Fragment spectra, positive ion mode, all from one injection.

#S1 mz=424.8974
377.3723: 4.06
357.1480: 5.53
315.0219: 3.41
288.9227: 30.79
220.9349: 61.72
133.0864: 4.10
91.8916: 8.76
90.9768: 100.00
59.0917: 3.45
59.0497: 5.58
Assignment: Likely inorganic or metal-containing ion. A better scan would help confirm this. Estimated probability 0.78. Retention 333 s.

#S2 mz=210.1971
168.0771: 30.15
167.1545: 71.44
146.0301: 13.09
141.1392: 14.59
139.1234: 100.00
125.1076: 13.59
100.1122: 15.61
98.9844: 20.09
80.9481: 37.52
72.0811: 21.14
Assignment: Ion formula probably C12H24N3+. Estimated probability 0.58. Retention 321 s.
Peak assignments: 72.0811: C4H10N+ loss of C8H14N2; 100.1122: C6H14N+ loss of C6H10N2; 125.1076: C7H13N2+ loss of C5H11N; 139.1234: C8H15N2+ loss of C4H9N; 141.1392: C8H17N2+ loss of C4H7N; 167.1545: C10H19N2+ loss of C2H5N

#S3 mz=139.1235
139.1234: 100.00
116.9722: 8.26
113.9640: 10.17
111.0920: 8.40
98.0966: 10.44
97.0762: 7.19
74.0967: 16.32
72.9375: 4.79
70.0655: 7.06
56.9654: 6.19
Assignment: Ion formula probably C8H15N2+. A better scan would help confirm this. Retention 312 s.

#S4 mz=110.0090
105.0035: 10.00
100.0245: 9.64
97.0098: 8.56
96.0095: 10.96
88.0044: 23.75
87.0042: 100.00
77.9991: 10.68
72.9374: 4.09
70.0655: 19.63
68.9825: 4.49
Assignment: Probably not a sample metabolite as such: magnesium adduct ion, MgC3H4NO2+. Estimated probability 0.94. Retention 325 s.

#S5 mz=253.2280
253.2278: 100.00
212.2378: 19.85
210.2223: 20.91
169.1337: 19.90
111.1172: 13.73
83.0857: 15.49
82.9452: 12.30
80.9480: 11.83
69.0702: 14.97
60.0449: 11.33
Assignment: Ion formula probably C15H29N2O+. A better scan would help confirm this. Retention 319 s.

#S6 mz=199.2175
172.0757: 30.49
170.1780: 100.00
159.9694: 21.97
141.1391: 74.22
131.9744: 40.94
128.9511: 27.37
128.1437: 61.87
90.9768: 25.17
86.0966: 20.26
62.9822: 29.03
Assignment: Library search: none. Formula candidates: C12H27N2+, score 0.17. Low-mass fragments fit 141.1391 C8H17N2+, 128.1437 C8H18N+, 86.0966 C5H12N+. Often a marker: 86.0966 (leucine or isoleucine immonium); isomers are possible. Retention 310 s.

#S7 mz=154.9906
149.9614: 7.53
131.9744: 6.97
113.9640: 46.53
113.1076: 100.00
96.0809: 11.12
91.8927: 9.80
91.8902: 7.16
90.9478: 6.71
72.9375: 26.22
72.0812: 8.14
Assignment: Likely inorganic or metal-containing ion. Estimated probability 0.80. Retention 311 s.

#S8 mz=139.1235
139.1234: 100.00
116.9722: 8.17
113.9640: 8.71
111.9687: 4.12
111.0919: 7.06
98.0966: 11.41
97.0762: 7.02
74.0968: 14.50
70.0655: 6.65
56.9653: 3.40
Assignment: Ion formula probably C8H15N2+. A better scan would help confirm this. Estimated probability 0.73. Retention 322 s.
Peak assignments: 70.0655: C4H8N+ loss of C4H7N; 74.0968: C4H12N+ loss of C4H3N; 97.0762: C5H9N2+ loss of C3H6; 98.0966: C6H12N+ loss of C2H3N; 111.0919: C6H11N2+ loss of C2H4; 139.1234: precursor

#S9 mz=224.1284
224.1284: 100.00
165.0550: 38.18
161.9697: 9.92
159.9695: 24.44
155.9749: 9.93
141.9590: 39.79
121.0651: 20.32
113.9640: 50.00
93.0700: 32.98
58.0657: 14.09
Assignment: Ion formula C12H18NO3+; adduct and structure open. Retention 327 s.

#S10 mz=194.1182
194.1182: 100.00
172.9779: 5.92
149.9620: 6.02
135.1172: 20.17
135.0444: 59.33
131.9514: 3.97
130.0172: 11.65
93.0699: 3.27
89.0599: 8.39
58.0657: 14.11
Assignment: Ion formula probably C11H16NO2+. Estimated probability 0.80. Retention 326 s.
Structure candidates, most likely first: (3-carboxyphenyl)methyl-trimethylazanium, C[N+](C)(C)Cc1cccc(C(=O)O)c1 as [M]+, p=0.30; (4-carboxyphenyl)methyl-trimethylazanium, C[N+](C)(C)Cc1ccc(C(=O)O)cc1 as [M]+, p=0.17; 1,3-Benzodioxolylbutanamine, CCC(N)Cc1ccc2c(c1)OCO2 as [M+H]+, p=0.07; something else, p=0.46
Peak assignments: 58.0657: C3H8N+ loss of C8H8O2; 93.0699: C7H9+ loss of C4H7NO2; 135.0444: C8H7O2+ loss of C3H9N; 135.1172: C10H15+ loss of CHNO2; 194.1182: precursor

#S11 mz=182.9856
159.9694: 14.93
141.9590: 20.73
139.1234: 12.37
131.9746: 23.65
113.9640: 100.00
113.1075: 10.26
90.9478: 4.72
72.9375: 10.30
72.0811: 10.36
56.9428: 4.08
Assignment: Likely inorganic or metal-containing ion. Estimated probability 0.80. Retention 326 s.

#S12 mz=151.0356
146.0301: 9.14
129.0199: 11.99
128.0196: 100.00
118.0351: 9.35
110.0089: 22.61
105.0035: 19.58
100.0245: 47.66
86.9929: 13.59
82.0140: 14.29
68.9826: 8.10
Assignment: Probably not a sample metabolite as such: magnesium adduct ion, MgC5H7N2O2+. Estimated probability 0.79. Retention 324 s.

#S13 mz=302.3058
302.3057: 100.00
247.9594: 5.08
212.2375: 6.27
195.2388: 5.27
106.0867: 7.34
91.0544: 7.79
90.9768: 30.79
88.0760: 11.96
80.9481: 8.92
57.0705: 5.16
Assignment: Ion formula probably C18H40NO2+. A better scan would help confirm this. Retention 312 s.

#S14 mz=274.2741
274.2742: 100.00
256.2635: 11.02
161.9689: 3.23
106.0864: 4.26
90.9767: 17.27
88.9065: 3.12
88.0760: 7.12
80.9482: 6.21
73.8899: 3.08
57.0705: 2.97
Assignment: Ion formula C16H36NO2+; adduct and structure open. Retention 310 s.

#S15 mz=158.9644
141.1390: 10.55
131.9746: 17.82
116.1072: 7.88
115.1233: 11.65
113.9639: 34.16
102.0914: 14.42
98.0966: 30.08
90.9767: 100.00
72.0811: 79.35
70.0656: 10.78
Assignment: Likely inorganic or metal-containing ion. A better scan would help confirm this. Estimated probability 0.78. Retention 328 s.

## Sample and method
Sample origin: Homo sapiens
MS platform: Q Exactive
Material: serum
Title: U19 T1000 Serum Untargeted Metabolomics
